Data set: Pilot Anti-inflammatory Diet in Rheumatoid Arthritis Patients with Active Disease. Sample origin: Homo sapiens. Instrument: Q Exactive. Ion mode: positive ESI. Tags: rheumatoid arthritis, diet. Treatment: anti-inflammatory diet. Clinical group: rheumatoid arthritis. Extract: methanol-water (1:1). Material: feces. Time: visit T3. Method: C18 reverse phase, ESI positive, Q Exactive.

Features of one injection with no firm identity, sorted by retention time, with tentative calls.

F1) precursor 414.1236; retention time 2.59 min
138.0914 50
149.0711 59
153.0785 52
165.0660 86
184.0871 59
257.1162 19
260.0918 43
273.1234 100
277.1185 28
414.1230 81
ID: Small ions: 138.0914 C8H12NO+. No confident formula. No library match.

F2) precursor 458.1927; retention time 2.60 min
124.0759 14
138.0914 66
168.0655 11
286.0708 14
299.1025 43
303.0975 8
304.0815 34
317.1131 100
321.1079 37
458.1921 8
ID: Ion formula probably C23H28N3O7+.
Annotated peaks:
458.1921 precursor
321.1079 C15H17N2O6+ (loss of C8H11NO)
317.1131 C16H17N2O5+ (loss of C7H11NO2)
304.0815 C15H14NO6+ (loss of C8H14N2O)
303.0975 C15H15N2O5+ (loss of C8H13NO2)
299.1025 C16H15N2O4+ (loss of C7H13NO3)
286.0708 C15H12NO5+ (loss of C8H16N2O2)
168.0655 C8H10NO3+
138.0914 C8H12NO+
124.0759 C7H10NO+

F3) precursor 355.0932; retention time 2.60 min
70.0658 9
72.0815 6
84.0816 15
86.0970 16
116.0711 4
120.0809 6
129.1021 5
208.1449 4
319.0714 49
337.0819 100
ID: Small ions: 129.1021 C6H13N2O+, 120.0809 C8H10N+, 86.0970 C5H12N+, 72.0815 C4H10N+, 70.0658 C4H8N+. Tentative formulas, best first: C18H15N2O6+ (score 0.47, explains 71%). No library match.

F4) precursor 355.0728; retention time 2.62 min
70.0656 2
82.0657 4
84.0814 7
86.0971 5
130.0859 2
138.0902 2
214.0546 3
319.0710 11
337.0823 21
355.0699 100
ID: Precursor loses C2H8NO4P to 214.0546. Small ions: 86.0971 C5H12N+, 84.0814 C5H10N+, 82.0657 C5H8N+, 70.0656 C4H8N+. No confident formula. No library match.

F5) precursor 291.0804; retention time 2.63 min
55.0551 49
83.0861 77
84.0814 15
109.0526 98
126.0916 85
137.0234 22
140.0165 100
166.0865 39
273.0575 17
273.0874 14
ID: Small ions: 126.0916 C7H12NO+, 84.0814 C5H10N+, 83.0861 C6H11+. Tentative formulas, best first: C14H15N2O3S+ (score 0.19, explains 75%). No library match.

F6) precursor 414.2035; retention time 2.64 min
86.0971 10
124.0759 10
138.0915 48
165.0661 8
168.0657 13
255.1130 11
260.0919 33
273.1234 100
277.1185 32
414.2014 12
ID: Small ions: 168.0657 C8H10NO3+, 138.0915 C8H12NO+, 124.0759 C7H10NO+, 86.0971 C5H12N+. No confident formula. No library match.

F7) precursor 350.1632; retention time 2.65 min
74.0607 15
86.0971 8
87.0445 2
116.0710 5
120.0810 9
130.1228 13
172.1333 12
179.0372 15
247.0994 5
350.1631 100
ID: [M+H]+ of C18H24ClN3O2; a weak lead is CC(=O)N(CCO)CCCC(C)Nc1ccnc2cc(Cl)ccc12 or something close to it. Class: Quinolines and derivatives.
Annotated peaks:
350.1631 precursor
247.0994 C14H16ClN2+ (loss of C4H9NO2)
179.0372 C9H8ClN2+ (loss of C9H17NO2)
172.1333 C9H18NO2+ (loss of C9H7ClN2)
130.1228 C7H16NO+
120.0810 C8H10N+
116.0710 C5H10NO2+
87.0445 C4H7O2+
86.0971 C5H12N+
74.0607 C3H8NO+
Possible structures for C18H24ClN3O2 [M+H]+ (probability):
CC(=O)N(CCO)CCCC(C)Nc1ccnc2cc(Cl)ccc12, p=33%
CC(=O)OCCNCCCC(C)Nc1ccnc2cc(Cl)ccc12 (in silico), p=6%
not listed, p=61%

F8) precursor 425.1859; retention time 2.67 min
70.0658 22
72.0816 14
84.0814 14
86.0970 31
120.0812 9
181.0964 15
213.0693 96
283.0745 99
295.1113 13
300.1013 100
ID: Small ions: 120.0812 C8H10N+, 86.0970 C5H12N+, 84.0814 C5H10N+, 70.0658 C4H8N+. No confident formula. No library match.

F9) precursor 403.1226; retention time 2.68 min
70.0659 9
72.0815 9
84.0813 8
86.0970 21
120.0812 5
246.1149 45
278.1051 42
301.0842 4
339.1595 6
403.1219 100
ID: Small ions: 120.0812 C8H10N+, 86.0970 C5H12N+, 84.0813 C5H10N+, 72.0815 C4H10N+. Tentative formulas, best first: C22H19N4O2S+ (score 0.23, explains 83%). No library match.

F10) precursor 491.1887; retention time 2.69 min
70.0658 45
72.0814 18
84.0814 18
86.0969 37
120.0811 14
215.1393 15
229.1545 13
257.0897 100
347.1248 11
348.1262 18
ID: Ion formula probably C24H28N4NaO6+.
Annotated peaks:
257.0897 C12H14N2NaO3+
229.1545 C11H21N2O3+
215.1393 C10H19N2O3+
120.0811 C8H10N+
86.0969 C5H12N+
84.0814 C5H10N+
72.0814 C4H10N+
70.0658 C4H8N+

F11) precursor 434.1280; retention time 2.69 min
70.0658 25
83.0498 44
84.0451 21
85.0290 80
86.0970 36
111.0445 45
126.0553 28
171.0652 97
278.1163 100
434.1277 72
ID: Small ions: 126.0553 C6H8NO2+, 111.0445 C6H7O2+, 86.0970 C5H12N+, 85.0290 C4H5O2+, 84.0451 C4H6NO+, 83.0498 C5H7O+, 70.0658 C4H8N+. Tentative formulas, best first: C17H24NO12+ (score 0.38, explains 96%). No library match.

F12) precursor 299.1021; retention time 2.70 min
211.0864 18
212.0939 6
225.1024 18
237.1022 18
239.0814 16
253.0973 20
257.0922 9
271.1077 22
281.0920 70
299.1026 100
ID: Ion C16H15N2O4+, likely [M+H]+ of C16H14N2O4; structure open.
Annotated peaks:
299.1026 precursor
281.0920 C16H13N2O3+ (loss of H2O)
271.1077 C15H15N2O3+ (loss of CO)
257.0922 C14H13N2O3+ (loss of C2H2O)
253.0973 C15H13N2O2+ (loss of CH2O2)
239.0814 C14H11N2O2+ (loss of C2H4O2)
237.1022 C15H13N2O+ (loss of CH2O3)
225.1024 C14H13N2O+ (loss of C2H2O3)
211.0864 C13H11N2O+ (loss of C3H4O3)
Possible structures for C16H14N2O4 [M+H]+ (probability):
Nybomycin, Cc1cc(=O)n2c3c(c4c(cc13)c(CO)cc(=O)n4C)OC2, p=11%
not listed, p=89%

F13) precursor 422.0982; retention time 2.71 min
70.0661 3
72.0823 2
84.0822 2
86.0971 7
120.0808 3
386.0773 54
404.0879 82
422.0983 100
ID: Precursor loses H2O to 404.0879, 2 H2O to 386.0773. Tentative formulas, best first: C21H16N3O7+ (score 0.89, explains 71%). Top candidate: [M+H]+ of C21H15N3O7. Under C21H16N3O7+: peaks explained: 404.0879 C21H14N3O6+, 386.0773 C21H12N3O5+. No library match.

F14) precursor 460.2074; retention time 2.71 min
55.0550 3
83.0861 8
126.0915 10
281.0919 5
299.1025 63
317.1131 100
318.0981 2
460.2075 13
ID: Ion formula probably C23H30N3O7+.
Annotated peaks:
460.2075 precursor
317.1131 C16H17N2O5+ (loss of C7H13NO2)
299.1025 C16H15N2O4+ (loss of C7H15NO3)
281.0919 C16H13N2O3+ (loss of C7H17NO4)
126.0915 C7H12NO+
83.0861 C6H11+

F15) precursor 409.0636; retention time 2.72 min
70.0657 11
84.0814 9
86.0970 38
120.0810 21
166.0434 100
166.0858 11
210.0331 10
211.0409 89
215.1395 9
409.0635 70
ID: Tentative formulas, best first: C16H17N4O5S2+ (score 0.52, explains 92%). Top candidate: [M+H]+ of C16H16N4O5S2. Under C16H17N4O5S2+: peaks explained: 210.0331 C8H8N3O2S+, 166.0858 C9H12NO2+, 166.0434 C7H8N3S+, 120.0810 C8H10N+, 84.0814 C5H10N+, 70.0657 C4H8N+. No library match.
